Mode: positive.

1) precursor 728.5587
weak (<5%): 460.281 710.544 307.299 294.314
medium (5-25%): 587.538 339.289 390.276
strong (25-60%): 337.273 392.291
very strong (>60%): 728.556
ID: Tentatively the lipid PE O-36:3 (C41H78NO7P, [M+H]+). (p = 0.52). Retention 7.3 min.
Annotated peaks: 294.314 C20H40N+; 307.299 C21H39O+; 337.273 C21H37O3+; 339.289 C21H39O3+; 390.276 C20H41NO4P+; 392.291 C20H43NO4P+; 460.281 C23H43NO6P+; 587.538 C39H71O3+ (C2H8NO4P lost); 728.556 C41H79NO7P+ (precursor)

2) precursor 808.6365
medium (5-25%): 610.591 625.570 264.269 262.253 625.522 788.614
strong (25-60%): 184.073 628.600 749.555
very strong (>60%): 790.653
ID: Ion formula C45H89N2NaO6P+; adduct and structure open. The selected precursor is its M+1 isotope peak. (p = 0.93). Retention 7.4 min.

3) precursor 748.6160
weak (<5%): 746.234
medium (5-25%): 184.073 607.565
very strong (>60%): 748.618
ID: Probably PC O-34:0, C42H86NO7P, as [M+H]+. (p = 0.87). Retention 7.8 min.
Annotated peaks: 184.073 C5H15NO4P+; 607.565 C39H75O4+ (C3H12NO3P lost); 748.618 C42H87NO7P+ (precursor)

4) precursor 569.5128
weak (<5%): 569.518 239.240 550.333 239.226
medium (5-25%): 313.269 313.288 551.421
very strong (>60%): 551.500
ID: Ion formula probably C35H69O5+. This ion alone may not settle the call. Retention 8.0 min.

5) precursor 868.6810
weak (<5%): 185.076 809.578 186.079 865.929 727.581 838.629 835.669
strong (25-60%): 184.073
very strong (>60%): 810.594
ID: Ion formula C48H95NNaO10+; adduct and structure open. This ion alone may not settle the call. Retention 8.0 min.

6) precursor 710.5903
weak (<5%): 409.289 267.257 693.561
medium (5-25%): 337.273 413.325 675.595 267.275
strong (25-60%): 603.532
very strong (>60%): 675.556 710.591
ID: Ion formula probably C42H80NO7+. Retention 8.1 min.
Annotated peaks: 337.273 C21H37O3+; 413.325 C24H45O5+; 603.532 C39H71O4+ (C3H9NO3 lost); 675.556 C42H75O6+ (H2O + NH3 lost); 710.591 C42H80NO7+ (precursor)

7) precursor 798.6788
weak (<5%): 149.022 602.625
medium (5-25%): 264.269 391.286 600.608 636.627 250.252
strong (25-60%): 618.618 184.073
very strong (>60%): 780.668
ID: Neutral losses: H2O to 780.668, C6H12O6 to 618.618. No formula scored well. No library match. Retention 8.2 min.

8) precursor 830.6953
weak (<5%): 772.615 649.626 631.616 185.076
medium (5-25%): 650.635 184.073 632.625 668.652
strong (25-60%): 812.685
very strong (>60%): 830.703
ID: Neutral losses: H2O to 812.685, C6H12O6 to 650.635. No formula scored well. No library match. Retention 8.2 min.

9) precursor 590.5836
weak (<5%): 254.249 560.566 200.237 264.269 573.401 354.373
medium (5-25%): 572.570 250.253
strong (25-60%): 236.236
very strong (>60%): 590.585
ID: Ion formula C39H76NO2+; adduct and structure open. A better scan would help confirm this. Retention 8.3 min.

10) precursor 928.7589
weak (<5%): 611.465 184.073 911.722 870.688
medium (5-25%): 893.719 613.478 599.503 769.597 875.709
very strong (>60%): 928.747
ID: Ion formula probably C57H102NO8+. Retention 8.3 min.
Annotated peaks: 184.073 C9H12O4+•; 599.503 C39H67O4+; 611.465 C39H63O5+; 769.597 C48H81O7+ (C9H21NO lost); 870.688 C53H92NO8+ (C4H10 lost); 875.709 C57H95O6+ (2 H2O + NH3 lost); 893.719 C57H97O7+ (H2O + NH3 lost)

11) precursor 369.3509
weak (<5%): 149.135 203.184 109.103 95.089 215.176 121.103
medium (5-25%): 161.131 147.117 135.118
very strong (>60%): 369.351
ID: Ion formula C27H45+; adduct and structure open. Retention 8.3 min.

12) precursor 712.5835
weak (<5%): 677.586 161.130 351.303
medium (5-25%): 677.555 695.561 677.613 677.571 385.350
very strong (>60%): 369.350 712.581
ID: Ion formula probably C43H79NNaO5+. This ion alone may not settle the call. (p = 0.85). Retention 8.3 min.
Annotated peaks: 385.350 C27H45O+; 695.561 C43H76NaO5+ (NH3 lost); 712.581 C43H79NNaO5+ (precursor)

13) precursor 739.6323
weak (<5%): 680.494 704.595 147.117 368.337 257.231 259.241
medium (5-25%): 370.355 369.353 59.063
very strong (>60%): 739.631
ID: Ion formula probably C47H83N2O4+. This ion alone may not settle the call. (p = 0.89). Retention 8.6 min.
Annotated peaks: 147.117 C11H15+; 259.241 C19H31+; 369.353 C27H45+; 704.595 C47H78NO3+ (H2O + NH3 lost); 739.631 C47H83N2O4+ (precursor)

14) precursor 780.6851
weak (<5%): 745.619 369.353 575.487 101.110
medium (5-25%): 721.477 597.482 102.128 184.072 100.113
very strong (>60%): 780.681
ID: Fragments with one fitting formula: 102.128 C6H16N+, 100.113 C6H14N+. No formula scored well. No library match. Retention 8.8 min.

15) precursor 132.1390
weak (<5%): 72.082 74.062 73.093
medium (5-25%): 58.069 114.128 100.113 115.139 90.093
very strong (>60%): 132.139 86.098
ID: Ion formula C7H18NO+; adduct and structure open. A better scan would help confirm this. Retention 8.8 min.

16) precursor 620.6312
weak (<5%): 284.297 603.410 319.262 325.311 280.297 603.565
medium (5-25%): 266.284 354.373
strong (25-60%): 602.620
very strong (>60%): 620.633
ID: Ion formula C41H82NO2+; adduct and structure open. (p = 1.00). Retention 8.8 min.
Annotated peaks: 266.284 C18H36N+; 284.297 C18H38NO+; 325.311 C21H41O2+; 354.373 C23H48NO+; 620.633 C41H82NO2+ (precursor)
Chance of each structure for C41H81NO2 [M+H]+: CCCCCCCCCCCCCC=CC(O)C(C)NC(=O)CCCCCCCCCCCCCCCCCCCCCC (in silico): 0.21; something else: 0.79

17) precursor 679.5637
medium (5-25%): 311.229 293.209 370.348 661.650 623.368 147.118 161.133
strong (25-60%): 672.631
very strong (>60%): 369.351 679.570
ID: Ion formula probably C45H75O4+. This ion alone may not settle the call. Retention 8.8 min.

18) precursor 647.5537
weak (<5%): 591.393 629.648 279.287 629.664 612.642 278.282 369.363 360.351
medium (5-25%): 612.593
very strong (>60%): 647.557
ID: Ion formula probably C39H76NaO5+. This ion alone may not settle the call. Retention 8.9 min.

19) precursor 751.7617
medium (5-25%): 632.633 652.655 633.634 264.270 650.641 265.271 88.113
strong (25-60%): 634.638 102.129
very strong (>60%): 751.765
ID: Fragments with one fitting formula: 102.129 C6H16N+, 88.113 C5H14N+. Ranked ion formulas (unconfirmed): C48H99N2O3+ 0.15. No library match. Retention 8.9 min.

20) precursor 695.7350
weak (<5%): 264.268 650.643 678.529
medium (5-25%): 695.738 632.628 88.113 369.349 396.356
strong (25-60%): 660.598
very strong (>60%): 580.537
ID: Likely inorganic or metal-containing ion. (p = 0.80). Retention 8.9 min.

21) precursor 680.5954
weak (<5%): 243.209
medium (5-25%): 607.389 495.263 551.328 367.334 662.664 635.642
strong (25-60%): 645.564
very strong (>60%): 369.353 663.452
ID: Ion formula probably C45H78NO3+. A better scan would help confirm this. (p = 0.62). Retention 9.0 min.
Annotated peaks: 367.334 C27H43+; 369.353 C27H45+; 645.564 C45H73O2+ (H2O + NH3 lost)

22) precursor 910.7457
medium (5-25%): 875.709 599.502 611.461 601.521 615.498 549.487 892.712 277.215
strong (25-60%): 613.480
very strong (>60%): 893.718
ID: Ion formula C57H100NO7+; adduct and structure open. Retention 9.0 min.

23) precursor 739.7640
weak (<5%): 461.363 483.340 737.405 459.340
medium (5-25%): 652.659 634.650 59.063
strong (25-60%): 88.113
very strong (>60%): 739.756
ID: Fragments with one fitting formula: 88.113 C5H14N+. Ranked ion formulas (unconfirmed): C47H99N2O3+ 0.16. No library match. Retention 9.0 min.

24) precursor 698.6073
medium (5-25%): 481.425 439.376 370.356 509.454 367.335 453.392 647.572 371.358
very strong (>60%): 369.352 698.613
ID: Ion C45H80NO4+, likely [M+NH4]+ of C45H76O4; structure open. (p = 0.81). Retention 9.2 min.
Annotated peaks: 367.335 C27H43+; 369.352 C27H45+; 439.376 C27H51O4+; 453.392 C28H53O4+; 481.425 C30H57O4+; 509.454 C32H61O4+ (C13H19N lost); 698.613 C45H80NO4+ (precursor)

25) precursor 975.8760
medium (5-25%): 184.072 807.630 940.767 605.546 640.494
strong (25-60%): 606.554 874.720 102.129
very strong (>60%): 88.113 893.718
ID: Fragments with one fitting formula: 102.129 C6H16N+, 88.113 C5H14N+. No formula scored well. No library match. Retention 9.3 min.

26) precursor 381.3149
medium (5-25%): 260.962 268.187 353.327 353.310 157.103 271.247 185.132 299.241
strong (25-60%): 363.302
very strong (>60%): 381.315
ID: Ion formula probably C27H41O+. Retention 9.4 min.

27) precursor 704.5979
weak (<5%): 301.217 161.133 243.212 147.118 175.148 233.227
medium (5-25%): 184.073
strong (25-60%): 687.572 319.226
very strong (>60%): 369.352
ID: Probably CE 20:5;O, C47H74O3, as [M+NH4]+. (p = 0.88). Retention 9.4 min.
Annotated peaks: 301.217 C20H29O2+; 319.226 C20H31O3+; 369.352 C27H45+; 687.572 C47H75O3+ (NH3 lost)

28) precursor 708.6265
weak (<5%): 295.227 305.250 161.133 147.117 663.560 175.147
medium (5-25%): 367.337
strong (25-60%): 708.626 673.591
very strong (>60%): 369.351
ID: Tentatively CCCc1oc(CCCCCCCCCCC(=O)OC2CCC3(C)C(=CCC4C3CCC3(C)C(C(C)CCCC(C)C)CCC43)C2)c(C)c1C or a related isomer (C47H78O3, [M+NH4]+). (p = 0.52). Retention 9.4 min.
Annotated peaks: 295.227 C18H31O3+; 367.337 C27H43+; 369.351 C27H45+; 673.591 C47H77O2+ (H2O + NH3 lost); 708.626 C47H82NO3+ (precursor)

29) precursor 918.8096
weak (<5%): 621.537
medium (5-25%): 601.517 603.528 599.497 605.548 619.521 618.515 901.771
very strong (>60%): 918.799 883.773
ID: Ion formula probably C57H108NO7+. Retention 9.5 min.
Annotated peaks: 601.517 C39H69O4+; 605.548 C39H73O4+; 619.521 C38H69NO5+•; 883.773 C57H103O6+ (H2O + NH3 lost)

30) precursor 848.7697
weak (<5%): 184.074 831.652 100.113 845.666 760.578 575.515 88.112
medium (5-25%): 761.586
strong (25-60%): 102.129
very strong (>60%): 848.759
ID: Fragments with one fitting formula: 102.129 C6H16N+, 100.113 C6H14N+, 88.112 C5H14N+. No formula scored well. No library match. Retention 9.6 min.

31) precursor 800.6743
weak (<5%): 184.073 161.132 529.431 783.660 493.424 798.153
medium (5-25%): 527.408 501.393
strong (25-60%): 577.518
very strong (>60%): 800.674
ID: Ion formula probably C50H90NO6+. Retention 9.6 min.
Annotated peaks: 161.132 C12H17+; 501.393 C32H53O4+; 527.408 C34H55O4+; 577.518 C37H69O4+; 800.674 C50H90NO6+ (precursor)

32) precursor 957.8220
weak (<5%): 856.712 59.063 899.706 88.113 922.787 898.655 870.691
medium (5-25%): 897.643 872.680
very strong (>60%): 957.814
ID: Neutral losses: H2O + NH3 to 922.787. Fragments with one fitting formula: 88.113 C5H14N+. No formula scored well. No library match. Retention 9.6 min.

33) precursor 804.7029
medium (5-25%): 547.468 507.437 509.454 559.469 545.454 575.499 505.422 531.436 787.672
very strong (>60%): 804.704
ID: Ion formula probably C50H94NO6+. A better scan would help confirm this. Retention 9.8 min.

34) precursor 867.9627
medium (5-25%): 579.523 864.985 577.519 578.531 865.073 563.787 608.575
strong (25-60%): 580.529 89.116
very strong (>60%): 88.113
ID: Fragments with one fitting formula: 88.113 C5H14N+. No formula scored well. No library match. Retention 10.0 min.

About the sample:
Run type: pooled QC
Dataset: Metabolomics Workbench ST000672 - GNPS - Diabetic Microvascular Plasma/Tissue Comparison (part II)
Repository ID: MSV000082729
